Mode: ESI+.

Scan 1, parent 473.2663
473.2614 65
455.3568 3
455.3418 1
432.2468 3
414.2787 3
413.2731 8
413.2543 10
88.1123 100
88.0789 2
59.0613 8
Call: Small ions: 88.1123 C5H14N+, 59.0613 C2H7N2+. No confident formula. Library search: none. tR 2.9 min.

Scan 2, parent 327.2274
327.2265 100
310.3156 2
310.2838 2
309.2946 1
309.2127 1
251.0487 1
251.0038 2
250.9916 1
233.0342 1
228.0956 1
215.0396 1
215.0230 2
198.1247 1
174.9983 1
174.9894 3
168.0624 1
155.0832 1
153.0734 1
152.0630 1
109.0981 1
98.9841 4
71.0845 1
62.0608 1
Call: Small ions: 71.0845 C5H11+, 62.0608 C2H8NO+. No confident formula. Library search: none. tR 2.5 min.

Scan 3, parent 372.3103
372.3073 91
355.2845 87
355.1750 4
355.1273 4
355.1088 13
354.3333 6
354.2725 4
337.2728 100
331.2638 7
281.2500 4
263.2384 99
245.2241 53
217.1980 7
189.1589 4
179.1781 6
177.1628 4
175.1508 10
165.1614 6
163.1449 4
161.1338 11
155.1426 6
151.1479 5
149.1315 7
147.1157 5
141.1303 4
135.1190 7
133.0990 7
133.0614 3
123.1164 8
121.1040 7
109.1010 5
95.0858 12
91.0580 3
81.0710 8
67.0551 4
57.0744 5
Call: Mass differences fit NH3 to 355.2845, H2O + NH3 to 337.2728. Candidate ion formulas, none certain: C21H42NO4+ (50% of fragment height). Assuming C21H42NO4+: assigned ions: 355.2845 C21H39O4+, 337.2728 C21H37O3+, 263.2384 C18H31O+, 155.1426 C10H19O+, 151.1479 C11H19+, 149.1315 C11H17+, 123.1164 C9H15+, 109.1010 C8H13+, 95.0858 C7H11+, 67.0551 C5H7+. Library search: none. tR 2.2 min.

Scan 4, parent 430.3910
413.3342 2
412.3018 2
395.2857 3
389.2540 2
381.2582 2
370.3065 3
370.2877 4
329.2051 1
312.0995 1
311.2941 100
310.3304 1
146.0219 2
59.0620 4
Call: Candidate ion formulas, none certain: C25H52NO4+ (43% of fragment height). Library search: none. tR 2.5 min.

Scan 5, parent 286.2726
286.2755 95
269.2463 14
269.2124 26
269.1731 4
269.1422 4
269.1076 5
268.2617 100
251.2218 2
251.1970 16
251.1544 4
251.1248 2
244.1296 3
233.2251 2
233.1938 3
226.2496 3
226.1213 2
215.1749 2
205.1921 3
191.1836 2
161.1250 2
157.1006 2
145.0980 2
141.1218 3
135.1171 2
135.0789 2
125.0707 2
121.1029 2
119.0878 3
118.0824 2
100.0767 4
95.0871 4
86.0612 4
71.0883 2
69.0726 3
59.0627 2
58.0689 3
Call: Mass differences fit NH3 to 269.2463, H2O to 268.2617. Candidate ion formulas, none certain: C17H36NO2+ (26% of fragment height). If right, neutral C17H35NO2, [M+H]+. Assuming C17H36NO2+: fragments: 269.2463 C17H33O2+, 268.2617 C17H34NO+. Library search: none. tR 2.3 min.

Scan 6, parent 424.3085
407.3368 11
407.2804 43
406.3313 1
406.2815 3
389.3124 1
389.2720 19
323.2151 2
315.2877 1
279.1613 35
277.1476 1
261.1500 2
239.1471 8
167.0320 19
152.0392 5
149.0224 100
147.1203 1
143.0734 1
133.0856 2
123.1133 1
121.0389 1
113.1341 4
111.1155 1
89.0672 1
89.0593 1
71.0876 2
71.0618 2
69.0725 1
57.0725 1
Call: Mass differences fit NH3 to 407.2804, H2O + NH3 to 389.2720. Candidate ion formulas, none certain: C21H46NO5S+ (52% of fragment height); C23H43N3O2P+ (56% of fragment height). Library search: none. tR 2.0 min.

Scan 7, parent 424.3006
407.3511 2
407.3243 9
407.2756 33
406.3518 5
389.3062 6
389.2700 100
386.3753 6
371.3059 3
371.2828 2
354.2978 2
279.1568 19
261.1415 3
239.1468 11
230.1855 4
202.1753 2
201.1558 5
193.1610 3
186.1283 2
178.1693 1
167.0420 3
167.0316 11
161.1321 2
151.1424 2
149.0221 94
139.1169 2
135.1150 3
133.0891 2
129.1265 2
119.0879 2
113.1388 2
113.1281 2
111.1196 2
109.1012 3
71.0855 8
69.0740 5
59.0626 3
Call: Mass differences fit NH3 to 407.2756. Small ions: 71.0855 C5H11+. No confident formula. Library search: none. tR 2.2 min.

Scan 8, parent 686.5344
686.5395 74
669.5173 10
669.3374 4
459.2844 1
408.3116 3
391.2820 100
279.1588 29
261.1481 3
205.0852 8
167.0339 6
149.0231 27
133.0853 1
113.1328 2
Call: Candidate ion formulas, none certain: C42H72NO6+ (84% of fragment height). Assuming C42H72NO6+: peaks explained: 391.2820 C24H39O4+, 279.1588 C16H23O4+, 205.0852 C12H13O3+, 167.0339 C8H7O4+, 149.0231 C8H5O3+. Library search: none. tR 2.8 min.

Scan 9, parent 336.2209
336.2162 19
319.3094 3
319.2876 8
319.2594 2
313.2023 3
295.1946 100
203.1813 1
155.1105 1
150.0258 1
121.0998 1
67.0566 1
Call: Candidate ion formulas, none certain: C16H34NO4S+ (43% of fragment height). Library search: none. tR 2.3 min.

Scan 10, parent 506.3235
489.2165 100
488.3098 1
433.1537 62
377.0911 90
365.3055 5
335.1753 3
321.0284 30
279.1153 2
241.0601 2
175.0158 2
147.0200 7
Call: Best ion formula, uncertain: C25H49NO7P+. This spectrum alone may not be enough to confirm it. Much of the strong signal is not assigned to this ion. tR 2.1 min.

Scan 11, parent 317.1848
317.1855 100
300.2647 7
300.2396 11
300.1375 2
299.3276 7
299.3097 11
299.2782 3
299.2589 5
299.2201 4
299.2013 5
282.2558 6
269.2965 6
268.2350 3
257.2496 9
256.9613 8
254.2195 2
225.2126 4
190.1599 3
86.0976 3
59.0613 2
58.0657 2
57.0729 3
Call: Small ions: 59.0613 C2H7N2+, 58.0657 C3H8N+. No confident formula. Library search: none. tR 2.3 min.

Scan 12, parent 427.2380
427.2398 100 precursor
410.3685 2
409.3044 10
369.2115 2
367.2223 13
367.2057 16 C27H27O+ (loss of CH4N2O)
336.3225 6
315.1931 4
307.1927 20 C21H25NO+•
301.1404 11
293.1786 97 C20H23NO+•
282.1745 2
277.1776 2
275.1586 9
271.1773 1
262.9834 2
257.1475 2
211.1492 5 C16H19+
185.1387 2
159.1072 2
147.1187 1
133.1054 4
130.9994 4
123.1250 1
119.0860 2
105.0335 5 C7H5O+
74.0976 3
67.0572 2
59.0749 1
59.0617 2
Call: Best ion formula, uncertain: C28H31N2O2+. tR 2.0 min.

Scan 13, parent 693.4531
693.4537 100 precursor
676.3787 1
633.4294 11
573.4146 16 C30H62KO7+
573.3462 1
415.2793 1
377.2541 1
377.1962 2
342.3701 1
Call: Best ion formula, uncertain: C34H70KO11+. This ion alone may not settle the call. tR 2.2 min.

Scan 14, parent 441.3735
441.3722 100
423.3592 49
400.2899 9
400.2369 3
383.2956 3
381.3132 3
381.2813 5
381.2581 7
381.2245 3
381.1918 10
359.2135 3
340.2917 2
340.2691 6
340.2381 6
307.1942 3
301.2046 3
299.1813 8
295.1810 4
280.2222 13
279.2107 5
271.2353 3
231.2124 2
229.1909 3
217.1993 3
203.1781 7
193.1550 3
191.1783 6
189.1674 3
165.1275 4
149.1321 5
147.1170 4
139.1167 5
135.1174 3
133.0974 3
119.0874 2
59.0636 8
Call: Best ion formula, uncertain: C30H49O2+. tR 2.3 min.

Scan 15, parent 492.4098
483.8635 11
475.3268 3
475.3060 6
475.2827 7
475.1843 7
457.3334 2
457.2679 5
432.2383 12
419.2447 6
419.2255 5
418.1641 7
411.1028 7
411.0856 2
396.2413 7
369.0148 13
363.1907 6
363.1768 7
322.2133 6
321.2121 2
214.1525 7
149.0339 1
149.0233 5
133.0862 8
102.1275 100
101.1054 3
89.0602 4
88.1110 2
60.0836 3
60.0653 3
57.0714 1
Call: Small ions: 133.0862 C6H13O3+, 102.1275 C6H16N+. No confident formula. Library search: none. tR 2.9 min.

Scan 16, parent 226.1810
226.1799 100 precursor
209.1544 22 C13H21O2+ (loss of NH3)
208.1685 13 C13H22NO+ (loss of H2O)
191.1428 18 C13H19O+ (loss of H2O + NH3)
181.1590 4 C12H21O+ (loss of CH3NO)
180.1768 2
173.1312 37
163.1483 12 C12H19+ (loss of CH5NO2)
149.1295 6
149.0963 2 C10H13O+ (loss of C3H11NO)
147.1156 10
145.1017 6 C11H13+ (loss of C2H11NO2)
143.1537 5
135.1151 2
135.0785 2
133.0977 3
131.0851 19 C10H11+ (loss of C3H13NO2)
121.1017 6 C9H13+
119.0877 2
117.0676 3
109.0981 4
109.0611 2
107.0838 8
105.0728 3
95.0863 14 C7H11+
95.0544 2
93.0699 10 C7H9+
91.0530 5
86.0595 2 C4H8NO+
84.0840 3
83.0875 2
81.0707 14 C6H9+
79.0555 8
69.0719 4
67.0562 8
55.0559 6
Call: Ion formula C13H24NO2+; adduct and structure open. tR 2.9 min.

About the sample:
Organism: Homo sapiens
Sample: medium: delipidated serum DMEM; strain: HuH-7 Lok; material: cultured hepatoma cells; treatment: oleic acid 200 uM; genotype: empty vector control; time: 24 h; method: positive mode QTOF lipidomics
Project: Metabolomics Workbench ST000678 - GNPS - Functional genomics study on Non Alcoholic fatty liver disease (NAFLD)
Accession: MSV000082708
